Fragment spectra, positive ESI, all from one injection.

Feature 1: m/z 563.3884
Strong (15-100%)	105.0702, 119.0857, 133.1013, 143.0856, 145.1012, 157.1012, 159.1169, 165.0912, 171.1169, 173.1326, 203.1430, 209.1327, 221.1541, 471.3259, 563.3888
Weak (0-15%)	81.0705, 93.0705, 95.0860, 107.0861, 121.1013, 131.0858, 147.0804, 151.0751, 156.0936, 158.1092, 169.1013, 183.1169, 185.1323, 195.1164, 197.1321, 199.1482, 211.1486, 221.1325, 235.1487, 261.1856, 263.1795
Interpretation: C40H51O2+; most likely C40H50O2 as [M+H]+. No structure assigned. Class: Prenol lipids. (p = 0.80). It comes off at 11.9 min.
Peak assignments: 81.0705: C6H9+ | 93.0705: C7H9+ | 95.0860: C7H11+ | 105.0702: C8H9+ | 107.0861: C8H11+ | 119.0857: C9H11+ | 121.1013: C9H13+ | 131.0858: C10H11+ | 133.1013: C10H13+ | 143.0856: C11H11+ | 145.1012: C11H13+ | 147.0804: C10H11O+ | 151.0751: C9H11O2+ | 157.1012: C12H13+ | 158.1092: C12H14+• | 159.1169: C12H15+ | 165.0912: C10H13O2+ | 169.1013: C13H13+ | 171.1169: C13H15+ | 173.1326: C13H17+ | 183.1169: C14H15+ | 185.1323: C14H17+ | 197.1321: C15H17+ | 199.1482: C15H19+ | 203.1430: C14H19O+ | 209.1327: C16H17+ | 211.1486: C16H19+ | 221.1325: C17H17+ | 221.1541: C14H21O2+ | 235.1487: C18H19+ | 261.1856: C17H25O2+ | 263.1795: C20H23+ | 471.3259: C33H43O2+ | 563.3888: C40H51O2+ (precursor)

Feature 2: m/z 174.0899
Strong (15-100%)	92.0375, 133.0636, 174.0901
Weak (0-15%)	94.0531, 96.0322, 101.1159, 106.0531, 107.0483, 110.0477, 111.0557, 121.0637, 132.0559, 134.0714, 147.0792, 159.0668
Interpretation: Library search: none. No confident formula. Mass differences fit HCN to 147.0792. By mass alone: 134.0714 C7H8N3+, 132.0559 C7H6N3+. It comes off at 11.9 min.

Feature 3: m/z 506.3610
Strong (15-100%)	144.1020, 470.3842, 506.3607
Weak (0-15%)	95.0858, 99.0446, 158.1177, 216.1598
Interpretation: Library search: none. No confident formula. By mass alone: 158.1177 C8H16NO2+, 144.1020 C7H14NO2+, 99.0446 C5H7O2+. It comes off at 11.9 min.

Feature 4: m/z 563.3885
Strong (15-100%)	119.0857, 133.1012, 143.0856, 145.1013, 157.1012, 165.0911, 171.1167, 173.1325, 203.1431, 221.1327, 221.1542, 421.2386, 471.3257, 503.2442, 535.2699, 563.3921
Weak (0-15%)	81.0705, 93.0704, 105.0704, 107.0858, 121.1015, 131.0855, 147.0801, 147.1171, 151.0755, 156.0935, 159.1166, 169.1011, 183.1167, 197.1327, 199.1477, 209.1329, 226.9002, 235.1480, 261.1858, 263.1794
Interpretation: C40H51O2+; most likely C40H50O2 as [M+H]+. No structure assigned. Class: Prenol lipids. A better scan would help confirm this. (p = 0.72). It comes off at 11.9 min.
Peak assignments: 81.0705: C6H9+ | 93.0704: C7H9+ | 105.0704: C8H9+ | 107.0858: C8H11+ | 119.0857: C9H11+ | 121.1015: C9H13+ | 131.0855: C10H11+ | 133.1012: C10H13+ | 143.0856: C11H11+ | 145.1013: C11H13+ | 147.0801: C10H11O+ | 147.1171: C11H15+ | 151.0755: C9H11O2+ | 157.1012: C12H13+ | 159.1166: C12H15+ | 165.0911: C10H13O2+ | 169.1011: C13H13+ | 171.1167: C13H15+ | 173.1325: C13H17+ | 183.1167: C14H15+ | 197.1327: C15H17+ | 203.1431: C14H19O+ | 209.1329: C16H17+ | 221.1327: C17H17+ | 221.1542: C14H21O2+ | 235.1480: C18H19+ | 261.1858: C17H25O2+ | 263.1794: C20H23+ | 471.3257: C33H43O2+ | 563.3921: C40H51O2+ (precursor)

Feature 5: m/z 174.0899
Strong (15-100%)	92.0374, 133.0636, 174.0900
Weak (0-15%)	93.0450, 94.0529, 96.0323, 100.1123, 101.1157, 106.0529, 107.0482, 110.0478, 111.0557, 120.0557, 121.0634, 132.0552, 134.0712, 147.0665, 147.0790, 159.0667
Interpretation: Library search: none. No confident formula. Mass differences fit HCN to 147.0790. By mass alone: 134.0712 C7H8N3+. It comes off at 12.0 min.

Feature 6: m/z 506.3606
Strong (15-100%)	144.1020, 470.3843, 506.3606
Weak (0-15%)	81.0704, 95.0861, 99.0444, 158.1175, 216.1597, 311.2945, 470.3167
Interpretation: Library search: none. No confident formula. Mass differences fit HCl to 470.3843. By mass alone: 144.1020 C7H14NO2+, 95.0861 C7H11+. It comes off at 12.0 min.

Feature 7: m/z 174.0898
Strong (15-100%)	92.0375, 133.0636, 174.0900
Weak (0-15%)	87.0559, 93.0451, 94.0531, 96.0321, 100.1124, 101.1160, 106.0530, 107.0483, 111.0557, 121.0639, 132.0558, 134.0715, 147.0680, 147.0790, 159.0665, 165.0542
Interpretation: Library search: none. No confident formula. Mass differences fit HCN to 147.0790. By mass alone: 134.0715 C7H8N3+, 132.0558 C7H6N3+. It comes off at 12.1 min.

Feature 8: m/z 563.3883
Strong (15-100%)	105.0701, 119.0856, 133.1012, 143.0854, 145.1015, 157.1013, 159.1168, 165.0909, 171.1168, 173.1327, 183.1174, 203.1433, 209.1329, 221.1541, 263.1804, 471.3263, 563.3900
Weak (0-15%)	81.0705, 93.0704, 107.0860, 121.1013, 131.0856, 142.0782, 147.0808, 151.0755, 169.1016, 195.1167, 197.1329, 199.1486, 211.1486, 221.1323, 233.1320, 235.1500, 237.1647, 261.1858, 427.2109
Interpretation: C40H51O2+; most likely C40H50O2 as [M+H]+. No structure assigned. Class: Prenol lipids. (p = 0.80). It comes off at 12.2 min.
Peak assignments: 81.0705: C6H9+ | 93.0704: C7H9+ | 105.0701: C8H9+ | 107.0860: C8H11+ | 119.0856: C9H11+ | 121.1013: C9H13+ | 131.0856: C10H11+ | 133.1012: C10H13+ | 143.0854: C11H11+ | 145.1015: C11H13+ | 147.0808: C10H11O+ | 151.0755: C9H11O2+ | 157.1013: C12H13+ | 159.1168: C12H15+ | 165.0909: C10H13O2+ | 169.1016: C13H13+ | 171.1168: C13H15+ | 173.1327: C13H17+ | 183.1174: C14H15+ | 195.1167: C15H15+ | 197.1329: C15H17+ | 199.1486: C15H19+ | 203.1433: C14H19O+ | 209.1329: C16H17+ | 211.1486: C16H19+ | 221.1323: C17H17+ | 221.1541: C14H21O2+ | 237.1647: C18H21+ | 261.1858: C17H25O2+ | 263.1804: C20H23+ | 471.3263: C33H43O2+ | 563.3900: C40H51O2+ (precursor)

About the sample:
Source given for the study: environmental samples
MS platform: Q Exactive
Study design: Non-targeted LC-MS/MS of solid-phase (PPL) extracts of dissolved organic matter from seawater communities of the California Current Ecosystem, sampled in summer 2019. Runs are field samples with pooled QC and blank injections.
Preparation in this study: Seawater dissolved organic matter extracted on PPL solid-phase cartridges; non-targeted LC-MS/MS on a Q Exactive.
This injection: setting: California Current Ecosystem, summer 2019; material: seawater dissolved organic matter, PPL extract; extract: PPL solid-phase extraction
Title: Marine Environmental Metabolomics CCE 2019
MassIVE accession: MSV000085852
